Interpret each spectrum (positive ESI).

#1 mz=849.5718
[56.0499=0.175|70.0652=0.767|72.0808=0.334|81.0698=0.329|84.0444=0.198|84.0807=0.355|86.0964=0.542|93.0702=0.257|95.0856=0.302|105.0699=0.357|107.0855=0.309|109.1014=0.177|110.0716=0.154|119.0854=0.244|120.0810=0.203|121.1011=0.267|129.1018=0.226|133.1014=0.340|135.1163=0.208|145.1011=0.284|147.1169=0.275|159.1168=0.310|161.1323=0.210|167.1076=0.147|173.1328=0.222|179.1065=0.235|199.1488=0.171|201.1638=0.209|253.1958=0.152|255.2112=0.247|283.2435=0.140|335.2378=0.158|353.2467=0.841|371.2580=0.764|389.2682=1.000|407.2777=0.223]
Fragments with one fitting formula: 173.1328 C13H17+, 161.1323 C12H17+, 159.1168 C12H15+, 147.1169 C11H15+, 145.1011 C11H13+, 135.1163 C10H15+, 133.1014 C10H13+, 129.1018 C6H13N2O+, 121.1011 C9H13+, 120.0810 C8H10N+, 119.0854 C9H11+, 110.0716 C5H8N3+, 109.1014 C8H13+, 107.0855 C8H11+, 105.0699 C8H9+, 95.0856 C7H11+, 93.0702 C7H9+, 86.0964 C5H12N+, 84.0807 C5H10N+, 84.0444 C4H6NO+, 81.0698 C6H9+, 72.0808 C4H10N+, 70.0652 C4H8N+, 56.0499 C3H6N+. Elutes at 312 s.

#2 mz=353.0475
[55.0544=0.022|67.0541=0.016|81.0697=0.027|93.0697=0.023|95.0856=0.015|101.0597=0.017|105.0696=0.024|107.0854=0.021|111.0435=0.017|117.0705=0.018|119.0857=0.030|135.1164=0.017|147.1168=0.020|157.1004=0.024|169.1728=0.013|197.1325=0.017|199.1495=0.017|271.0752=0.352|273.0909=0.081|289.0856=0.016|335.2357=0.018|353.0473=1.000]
Ion formula probably C19H13O5S+. This scan alone may not settle the call. (p = 0.66). Elutes at 312 s.
Peak formulas, by exact mass: 353.0473 precursor; 289.0856 C19H13O3+ (O2S lost); 273.0909 C19H13O2+ (SO3 lost); 271.0752 C19H11O2+ (H2O3S lost)

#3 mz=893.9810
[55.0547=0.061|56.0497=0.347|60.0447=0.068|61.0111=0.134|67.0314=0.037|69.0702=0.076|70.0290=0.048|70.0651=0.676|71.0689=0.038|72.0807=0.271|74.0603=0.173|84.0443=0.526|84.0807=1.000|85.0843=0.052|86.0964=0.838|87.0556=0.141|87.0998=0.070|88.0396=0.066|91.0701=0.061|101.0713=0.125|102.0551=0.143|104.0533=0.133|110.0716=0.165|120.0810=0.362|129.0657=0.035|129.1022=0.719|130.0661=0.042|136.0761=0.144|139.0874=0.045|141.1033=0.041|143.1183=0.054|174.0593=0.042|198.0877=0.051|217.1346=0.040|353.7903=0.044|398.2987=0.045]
Fragments with one fitting formula: 143.1183 C7H15N2O+, 136.0761 C8H10NO+, 129.1022 C6H13N2O+, 120.0810 C8H10N+, 110.0716 C5H8N3+, 102.0551 C4H8NO2+, 101.0713 C4H9N2O+, 88.0396 C3H6NO2+, 87.0556 C3H7N2O+, 86.0964 C5H12N+, 84.0807 C5H10N+, 84.0443 C4H6NO+, 74.0603 C3H8NO+, 72.0807 C4H10N+, 70.0651 C4H8N+, 69.0702 C5H9+, 60.0447 C2H6NO+, 56.0497 C3H6N+, 55.0547 C4H7+. Elutes at 313 s.

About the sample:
Species: Mus musculus
Instrument: Q Exactive
Extract: 70% methanol
Material: gallbladder
Title: BAAT knockout mouse metabolome
Keywords: Mouse, bile acid, BAAT
Repository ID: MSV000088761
